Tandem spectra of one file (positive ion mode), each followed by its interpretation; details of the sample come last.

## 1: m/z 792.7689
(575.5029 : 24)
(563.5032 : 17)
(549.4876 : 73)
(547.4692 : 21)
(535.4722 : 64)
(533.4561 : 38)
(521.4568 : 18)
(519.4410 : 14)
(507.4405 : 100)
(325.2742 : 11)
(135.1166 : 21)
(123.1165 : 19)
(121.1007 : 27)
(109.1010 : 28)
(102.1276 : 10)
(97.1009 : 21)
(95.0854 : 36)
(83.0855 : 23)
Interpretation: By mass alone: 135.1166 C10H15+, 123.1165 C9H15+, 121.1007 C9H13+, 109.1010 C8H13+, 102.1276 C6H16N+, 97.1009 C7H13+, 95.0854 C7H11+, 83.0855 C6H11+. No formula scored well. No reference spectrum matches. The spectrum may be mixed. Eluted at 20.5 min. CE 30.

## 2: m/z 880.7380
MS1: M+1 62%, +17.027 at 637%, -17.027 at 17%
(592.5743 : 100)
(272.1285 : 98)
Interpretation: Best ion formula, uncertain: C56H98NO6+. A better scan would help confirm this. Eluted at 20.5 min. CE 30.

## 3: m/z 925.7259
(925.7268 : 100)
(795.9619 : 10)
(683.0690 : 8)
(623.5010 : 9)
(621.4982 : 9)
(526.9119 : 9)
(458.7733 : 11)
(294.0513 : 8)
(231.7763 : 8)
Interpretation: Best ion formula, uncertain: C59H98NaO6+. Another ion of the same compound would help confirm this. The spectrum may be mixed. Eluted at 20.5 min. CE 30.

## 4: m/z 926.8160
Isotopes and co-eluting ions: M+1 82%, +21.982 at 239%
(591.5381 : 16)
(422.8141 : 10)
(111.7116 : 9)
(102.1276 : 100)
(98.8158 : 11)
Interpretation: Best ion formula, uncertain: C59H108NO6+. Confidence 0.72. Eluted at 20.5 min. CE 30.
Fragment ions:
m/z 591.5381 C41H69NO+•

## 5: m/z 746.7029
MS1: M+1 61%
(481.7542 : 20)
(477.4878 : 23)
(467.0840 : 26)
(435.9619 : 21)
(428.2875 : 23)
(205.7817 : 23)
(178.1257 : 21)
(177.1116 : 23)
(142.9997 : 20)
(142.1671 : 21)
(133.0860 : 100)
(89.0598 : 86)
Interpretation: By mass alone: 133.0860 C6H13O3+, 89.0598 C4H9O2+. No formula scored well. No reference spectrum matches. Eluted at 20.5 min. CE 30.

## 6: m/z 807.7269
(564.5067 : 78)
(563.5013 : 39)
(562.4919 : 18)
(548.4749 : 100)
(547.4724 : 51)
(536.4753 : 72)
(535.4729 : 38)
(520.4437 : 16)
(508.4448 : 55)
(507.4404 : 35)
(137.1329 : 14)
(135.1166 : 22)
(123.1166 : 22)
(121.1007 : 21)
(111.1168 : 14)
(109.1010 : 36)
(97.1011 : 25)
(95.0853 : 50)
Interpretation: The ion is C50H96NO6+. What was isolated is the M+1 isotope of that ion. Eluted at 20.5 min. CE 30.

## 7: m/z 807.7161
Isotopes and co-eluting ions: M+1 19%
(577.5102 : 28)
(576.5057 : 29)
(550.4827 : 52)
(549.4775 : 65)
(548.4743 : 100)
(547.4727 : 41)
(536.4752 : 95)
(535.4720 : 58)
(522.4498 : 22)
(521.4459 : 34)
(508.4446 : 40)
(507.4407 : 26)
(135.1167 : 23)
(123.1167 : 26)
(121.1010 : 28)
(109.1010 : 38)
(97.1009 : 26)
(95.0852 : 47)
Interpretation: Best ion formula, uncertain: C49H95N2O6+. Another ion of the same compound would help confirm this. Confidence 0.72. Eluted at 20.5 min. CE 30.
Fragment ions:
m/z 550.4827 C34H64NO4+
m/z 547.4727 C35H63O4+
m/z 535.4720 C34H63O4+
m/z 522.4498 C32H60NO4+
m/z 507.4407 C32H59O4+
m/z 135.1167 C10H15+
m/z 123.1167 C9H15+
m/z 121.1010 C9H13+
m/z 109.1010 C8H13+
m/z 97.1009 C7H13+
m/z 95.0852 C7H11+

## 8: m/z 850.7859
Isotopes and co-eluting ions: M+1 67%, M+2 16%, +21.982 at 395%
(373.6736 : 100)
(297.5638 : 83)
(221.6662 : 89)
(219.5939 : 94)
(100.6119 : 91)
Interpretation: Best ion formula, uncertain: C53H104NO6+. A better scan would help confirm this. Eluted at 20.5 min. CE 30.

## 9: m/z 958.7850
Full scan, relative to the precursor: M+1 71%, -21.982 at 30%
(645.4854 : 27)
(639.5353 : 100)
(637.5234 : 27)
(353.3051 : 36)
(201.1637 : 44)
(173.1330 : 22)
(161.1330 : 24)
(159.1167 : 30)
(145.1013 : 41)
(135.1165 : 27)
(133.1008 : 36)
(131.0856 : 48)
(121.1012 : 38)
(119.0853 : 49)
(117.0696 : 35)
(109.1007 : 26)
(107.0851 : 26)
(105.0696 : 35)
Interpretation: Likely formula C62H100O6 ([M+NH4]+, ion C62H104NO6+). Class: Glycerolipids. Confidence 1.00. Eluted at 20.5 min. CE 30.
Fragment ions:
m/z 645.4854 C43H65O4+
m/z 639.5353 C42H71O4+
m/z 353.3051 C22H41O3+
m/z 201.1637 C15H21+
m/z 173.1330 C13H17+
m/z 161.1330 C12H17+
m/z 159.1167 C12H15+
m/z 145.1013 C11H13+
m/z 135.1165 C10H15+
m/z 133.1008 C10H13+
m/z 131.0856 C10H11+
m/z 121.1012 C9H13+
m/z 119.0853 C9H11+
m/z 117.0696 C9H9+
m/z 109.1007 C8H13+
m/z 107.0851 C8H11+
m/z 105.0696 C8H9+

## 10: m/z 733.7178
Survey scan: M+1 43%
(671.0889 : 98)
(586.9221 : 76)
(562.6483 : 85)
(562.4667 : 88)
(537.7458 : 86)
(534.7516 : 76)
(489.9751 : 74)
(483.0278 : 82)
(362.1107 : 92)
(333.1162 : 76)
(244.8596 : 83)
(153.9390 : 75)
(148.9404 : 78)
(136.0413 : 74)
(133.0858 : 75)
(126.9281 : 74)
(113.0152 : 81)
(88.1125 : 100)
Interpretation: Best ion formula, uncertain: C47H93N2O3+. Another ion of the same compound would help confirm this. Some main peaks are unassigned, so the spectrum may be mixed. Eluted at 20.5 min. CE 30.

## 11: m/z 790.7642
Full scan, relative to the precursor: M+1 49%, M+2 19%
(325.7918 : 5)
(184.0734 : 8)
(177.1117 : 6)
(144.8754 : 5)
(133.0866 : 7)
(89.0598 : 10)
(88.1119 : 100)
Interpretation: By mass alone: 89.0598 C4H9O2+, 88.1119 C5H14N+. No formula scored well. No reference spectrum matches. Eluted at 20.5 min. CE 30.

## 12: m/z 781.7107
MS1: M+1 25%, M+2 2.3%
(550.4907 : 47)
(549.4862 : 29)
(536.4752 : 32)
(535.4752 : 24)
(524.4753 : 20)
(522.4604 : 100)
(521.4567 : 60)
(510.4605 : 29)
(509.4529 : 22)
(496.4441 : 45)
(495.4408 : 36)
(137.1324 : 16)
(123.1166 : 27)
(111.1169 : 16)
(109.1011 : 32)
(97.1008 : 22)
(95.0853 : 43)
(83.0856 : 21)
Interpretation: The ion is C48H94NO6+. What was isolated is the M+1 isotope of that ion. Confidence 0.98. Eluted at 20.5 min. CE 30.

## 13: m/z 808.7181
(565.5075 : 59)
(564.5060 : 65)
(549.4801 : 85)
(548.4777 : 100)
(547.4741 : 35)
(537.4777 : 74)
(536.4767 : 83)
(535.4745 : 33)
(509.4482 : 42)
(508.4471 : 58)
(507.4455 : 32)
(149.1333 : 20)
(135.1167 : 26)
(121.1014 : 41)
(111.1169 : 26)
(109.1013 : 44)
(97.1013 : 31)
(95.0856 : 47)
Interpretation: By mass alone: 135.1167 C10H15+, 121.1014 C9H13+, 111.1169 C8H15+, 109.1013 C8H13+, 97.1013 C7H13+, 95.0856 C7H11+. No formula scored well. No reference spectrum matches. Eluted at 20.5 min. CE 30.

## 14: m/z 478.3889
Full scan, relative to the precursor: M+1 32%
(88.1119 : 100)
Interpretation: The ion is C29H52NO4+. Confidence 0.92. Eluted at 20.5 min. CE 30.
Fragment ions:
m/z 88.1119 C5H14N+

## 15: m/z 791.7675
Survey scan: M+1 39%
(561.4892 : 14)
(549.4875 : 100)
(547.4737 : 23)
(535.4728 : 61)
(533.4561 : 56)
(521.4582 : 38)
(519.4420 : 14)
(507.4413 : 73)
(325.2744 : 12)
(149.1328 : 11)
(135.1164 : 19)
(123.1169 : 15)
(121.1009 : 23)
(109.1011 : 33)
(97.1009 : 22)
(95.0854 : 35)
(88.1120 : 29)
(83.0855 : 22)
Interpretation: By mass alone: 135.1164 C10H15+, 123.1169 C9H15+, 121.1009 C9H13+, 109.1011 C8H13+, 97.1009 C7H13+, 95.0854 C7H11+, 88.1120 C5H14N+, 83.0855 C6H11+. No formula scored well. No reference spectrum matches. Eluted at 20.5 min. CE 30.

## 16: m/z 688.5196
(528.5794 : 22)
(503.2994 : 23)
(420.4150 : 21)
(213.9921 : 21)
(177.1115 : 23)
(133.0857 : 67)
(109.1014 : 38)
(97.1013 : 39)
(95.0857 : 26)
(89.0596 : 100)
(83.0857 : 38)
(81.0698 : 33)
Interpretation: Best ion formula, uncertain: C34H74NO12+. A better scan would help confirm this. Confidence 0.70. Eluted at 20.5 min. CE 30.
Ranked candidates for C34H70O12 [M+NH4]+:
CCCCCCCCCCCCOCCOCCOCCOCCOCCOCCOCCOCCOCCOCCOCCO (0.11)
none of these (0.89)
Fragment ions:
m/z 177.1115 C8H17O4+
m/z 133.0857 C6H13O3+
m/z 109.1014 C8H13+
m/z 97.1013 C7H13+
m/z 95.0857 C7H11+
m/z 89.0596 C4H9O2+
m/z 83.0857 C6H11+
m/z 81.0698 C6H9+

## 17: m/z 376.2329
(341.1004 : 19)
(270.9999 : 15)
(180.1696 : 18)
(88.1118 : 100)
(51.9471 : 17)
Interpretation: By mass alone: 88.1118 C5H14N+. Formula candidates: C18H34NO7+ (score 0.08, explains 38%). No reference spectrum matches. The spectrum may be mixed. Eluted at 20.5 min. CE 30.

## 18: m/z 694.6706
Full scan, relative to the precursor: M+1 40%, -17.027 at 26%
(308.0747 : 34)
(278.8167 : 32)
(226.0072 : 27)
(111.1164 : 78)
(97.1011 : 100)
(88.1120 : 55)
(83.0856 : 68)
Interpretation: Best ion formula, uncertain: C44H88NO4+. Confidence 0.62. Eluted at 20.5 min. CE 30.
Fragment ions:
m/z 111.1164 C8H15+
m/z 97.1011 C7H13+
m/z 83.0856 C6H11+

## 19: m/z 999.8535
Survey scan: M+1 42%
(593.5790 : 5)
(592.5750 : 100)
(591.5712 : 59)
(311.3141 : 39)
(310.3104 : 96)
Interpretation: Best ion formula, uncertain: C59H117NO8P+. What was isolated is the M+1 isotope of that ion. Confidence 0.84. Eluted at 20.5 min. CE 30.

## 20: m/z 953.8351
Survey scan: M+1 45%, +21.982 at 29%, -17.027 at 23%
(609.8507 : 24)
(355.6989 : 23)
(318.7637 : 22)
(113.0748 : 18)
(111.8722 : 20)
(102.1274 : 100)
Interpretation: Best ion formula, uncertain: C61H110NO6+. What was isolated is the M+1 isotope of that ion. Eluted at 20.5 min. CE 30.

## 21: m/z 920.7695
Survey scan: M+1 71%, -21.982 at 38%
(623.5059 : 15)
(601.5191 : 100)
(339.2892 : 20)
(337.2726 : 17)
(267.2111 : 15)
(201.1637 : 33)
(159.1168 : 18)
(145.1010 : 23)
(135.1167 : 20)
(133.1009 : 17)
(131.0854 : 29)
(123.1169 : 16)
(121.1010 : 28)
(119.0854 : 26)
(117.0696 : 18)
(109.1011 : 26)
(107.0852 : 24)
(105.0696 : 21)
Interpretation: Best ion formula, uncertain: C59H102NO6+. Eluted at 20.5 min. CE 30.
Fragment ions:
m/z 601.5191 C39H69O4+
m/z 339.2892 C21H39O3+
m/z 337.2726 C21H37O3+
m/z 267.2111 C20H27+
m/z 201.1637 C15H21+
m/z 159.1168 C12H15+
m/z 145.1010 C11H13+
m/z 135.1167 C10H15+
m/z 133.1009 C10H13+
m/z 131.0854 C10H11+
m/z 123.1169 C9H15+
m/z 121.1010 C9H13+
m/z 119.0854 C9H11+
m/z 117.0696 C9H9+
m/z 109.1011 C8H13+
m/z 107.0852 C8H11+
m/z 105.0696 C8H9+

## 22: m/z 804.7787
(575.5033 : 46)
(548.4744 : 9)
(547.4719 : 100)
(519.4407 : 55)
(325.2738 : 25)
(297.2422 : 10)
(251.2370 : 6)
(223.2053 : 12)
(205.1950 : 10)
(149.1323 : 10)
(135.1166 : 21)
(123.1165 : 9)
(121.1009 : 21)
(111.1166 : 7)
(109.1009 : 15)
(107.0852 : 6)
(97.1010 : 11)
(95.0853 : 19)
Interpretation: By mass alone: 149.1323 C11H17+, 135.1166 C10H15+, 123.1165 C9H15+, 121.1009 C9H13+, 111.1166 C8H15+, 109.1009 C8H13+, 107.0852 C8H11+, 97.1010 C7H13+, 95.0853 C7H11+. No formula scored well. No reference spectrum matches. The spectrum may be mixed. Eluted at 20.5 min. CE 30.

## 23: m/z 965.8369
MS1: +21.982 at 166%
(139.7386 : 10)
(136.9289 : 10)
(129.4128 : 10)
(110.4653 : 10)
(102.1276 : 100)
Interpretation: Best ion formula, uncertain: C62H110NO6+. What was isolated is the M+1 isotope of that ion. Confidence 0.81. Eluted at 20.5 min. CE 30.

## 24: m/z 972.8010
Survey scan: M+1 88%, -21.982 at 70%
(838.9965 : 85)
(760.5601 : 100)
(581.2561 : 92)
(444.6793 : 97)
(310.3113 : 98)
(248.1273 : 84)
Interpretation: Best ion formula, uncertain: C63H106NO6+. Eluted at 20.5 min. CE 30.

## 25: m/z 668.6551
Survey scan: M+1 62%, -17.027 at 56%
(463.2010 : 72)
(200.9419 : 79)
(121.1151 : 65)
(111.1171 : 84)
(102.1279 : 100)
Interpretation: Best ion formula, uncertain: C42H86NO4+. Some main peaks are unassigned, so the spectrum may be mixed. Eluted at 20.5 min. CE 30.

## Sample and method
Species: Caenorhabditis elegans
Instrument: Thermo Orbitrap ID-X Tribrid
Time: day 1 adult
Method: positive mode lipidomics, C18
Genotype: osm-8(dr170) mutant
Material: whole worms (day 1 adults)
Medium: NGM plates with OP50, 51 mM NaCl
This injection: sample source: C.Elegans tissue
Project: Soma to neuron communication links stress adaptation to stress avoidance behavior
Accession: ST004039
